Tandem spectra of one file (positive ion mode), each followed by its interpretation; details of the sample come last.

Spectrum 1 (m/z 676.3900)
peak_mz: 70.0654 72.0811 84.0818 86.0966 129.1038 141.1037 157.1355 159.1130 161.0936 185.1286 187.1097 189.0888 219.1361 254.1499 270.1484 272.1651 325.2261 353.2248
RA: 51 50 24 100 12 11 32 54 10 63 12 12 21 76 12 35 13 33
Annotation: Fragments with one fitting formula: 86.0966 C5H12N+, 84.0818 C5H10N+, 72.0811 C4H10N+, 70.0654 C4H8N+. Formula: undetermined. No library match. Elutes at 127 s.

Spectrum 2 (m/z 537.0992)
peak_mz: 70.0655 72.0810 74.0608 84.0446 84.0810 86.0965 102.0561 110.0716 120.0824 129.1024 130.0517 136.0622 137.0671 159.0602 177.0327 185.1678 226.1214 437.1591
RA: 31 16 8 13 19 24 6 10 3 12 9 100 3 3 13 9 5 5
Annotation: Fragments with one fitting formula: 102.0561 C4H8NO2+, 86.0965 C5H12N+, 84.0810 C5H10N+, 84.0446 C4H6NO+, 74.0608 C3H8NO+, 72.0810 C4H10N+, 70.0655 C4H8N+. Formula: undetermined. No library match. Elutes at 129 s.

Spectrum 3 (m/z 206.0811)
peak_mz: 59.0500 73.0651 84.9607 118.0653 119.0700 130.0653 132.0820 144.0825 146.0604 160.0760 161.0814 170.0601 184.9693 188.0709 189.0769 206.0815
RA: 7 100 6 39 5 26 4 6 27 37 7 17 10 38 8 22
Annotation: Likely Indolelactic acid, O=C(O)C(O)Cc1c[nH]c2ccccc12 (C11H11NO3, [M+H]+). Likely class: Indoles and derivatives. Estimated probability 0.81. Elutes at 150 s.
Peak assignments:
  206.0815 C11H12NO3+ (precursor)
  188.0709 C11H10NO2+ loss of H2O
  170.0601 C11H8NO+ loss of 2 H2O
  160.0760 C10H10NO+ loss of CH2O2
  146.0604 C9H8NO+ loss of C2H4O2
  132.0820 C9H10N+ (*Cc1c[nH]c2ccccc12)
  130.0653 C9H8N+ indolylmethyl (quinolinium)
  118.0653 C8H8N+ (*c1c[nH]c2ccccc12)
  59.0500 C3H7O+
Structure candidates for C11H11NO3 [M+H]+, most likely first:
  Indolelactic acid, O=C(O)C(O)Cc1c[nH]c2ccccc12, p=81%
  2-hydroxy-3-(1H-indol-5-yl)propanoic acid, O=C(O)C(O)Cc1ccc2[nH]ccc2c1, p=5%
  none of these, p=14%

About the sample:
Organism or sample type: Mus musculus
Instrument: Q-Exactive
Preparation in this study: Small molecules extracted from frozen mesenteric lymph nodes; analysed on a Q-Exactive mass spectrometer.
Material: mesenteric lymph node
Treatment: IHH exposure in chamber
Time: 4 weeks
Latitude and longitude as deposited: 32.84 N, 117.26 W
Genotype: LDLR knockout
Medium: high-fat diet
Study: Mouse Mesenteric Lymph Node Metabolites
Tags: Mouse, Lymph Node
